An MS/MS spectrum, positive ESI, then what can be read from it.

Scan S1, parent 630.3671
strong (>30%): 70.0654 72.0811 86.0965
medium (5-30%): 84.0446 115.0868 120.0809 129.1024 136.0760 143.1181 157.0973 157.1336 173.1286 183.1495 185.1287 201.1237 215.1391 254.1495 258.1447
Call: Tentative composition C26H57NNaO14+. This ion alone may not settle the call. Confidence 0.73. Eluted at 156 s.
Peaks: 136.0760 C8H10NO+; 120.0809 C8H10N+; 86.0965 C5H12N+; 84.0446 C4H6NO+; 72.0811 C4H10N+; 70.0654 C4H8N+

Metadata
Source: Mus musculus
Mass spectrometer: Q-Exactive
Preparation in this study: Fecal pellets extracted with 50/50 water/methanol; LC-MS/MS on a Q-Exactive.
Genotype: LDLR knockout
Medium: high-fat diet
Treatment: room air control
Dose: 8 weeks
Cage: 4
Material: feces
Latitude and longitude as deposited: 32.84 N, 117.26 W
Time: collection 2
Setting: On counter
Extract: 50/50 water/methanol
Study: Mouse Fecal Metabolites
Tags: Mouse, Fecal, Feces
